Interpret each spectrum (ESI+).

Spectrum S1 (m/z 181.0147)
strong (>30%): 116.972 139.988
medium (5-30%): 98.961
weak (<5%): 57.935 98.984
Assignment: Likely inorganic or metal-containing ion. Retention time: 10.2 min.

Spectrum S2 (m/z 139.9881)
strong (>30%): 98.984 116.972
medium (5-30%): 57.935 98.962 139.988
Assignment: Likely inorganic or metal-containing ion. Retention time: 10.3 min.

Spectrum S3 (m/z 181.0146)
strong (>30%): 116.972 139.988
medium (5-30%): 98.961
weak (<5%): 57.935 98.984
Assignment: Likely inorganic or metal-containing ion. Retention time: 10.3 min.

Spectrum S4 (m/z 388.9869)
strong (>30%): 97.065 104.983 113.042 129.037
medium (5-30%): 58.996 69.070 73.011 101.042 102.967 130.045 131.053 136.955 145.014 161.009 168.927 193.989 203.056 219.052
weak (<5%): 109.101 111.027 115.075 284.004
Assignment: By mass alone: 97.065 C6H9O+, 69.070 C5H9+. No confident formula. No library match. Retention time: 10.3 min.

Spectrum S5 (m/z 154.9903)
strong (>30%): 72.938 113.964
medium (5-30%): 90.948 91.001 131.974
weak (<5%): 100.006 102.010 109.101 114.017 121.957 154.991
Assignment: Likely inorganic or metal-containing ion. Retention time: 10.3 min.

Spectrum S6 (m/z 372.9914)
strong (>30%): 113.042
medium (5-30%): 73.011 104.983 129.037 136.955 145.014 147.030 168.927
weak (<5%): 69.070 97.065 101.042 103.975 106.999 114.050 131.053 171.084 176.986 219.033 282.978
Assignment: Ranked ion formulas (unconfirmed): C11H9N4O7S2+ 0.40. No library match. Retention time: 10.4 min.

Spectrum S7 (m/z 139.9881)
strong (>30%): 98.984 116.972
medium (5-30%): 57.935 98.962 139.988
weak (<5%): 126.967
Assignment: Likely inorganic or metal-containing ion. Retention time: 10.4 min.

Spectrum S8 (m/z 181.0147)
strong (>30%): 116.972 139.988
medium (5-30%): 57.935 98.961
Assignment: Likely inorganic or metal-containing ion. Retention time: 10.4 min.

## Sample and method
Mass spectrometer: Q Exactive
Sample: material: Onions; extract: methanol-water 1:1; method: reverse phase C18, positive ESI, Q Exactive
Dataset: Burger ingredients common human diet
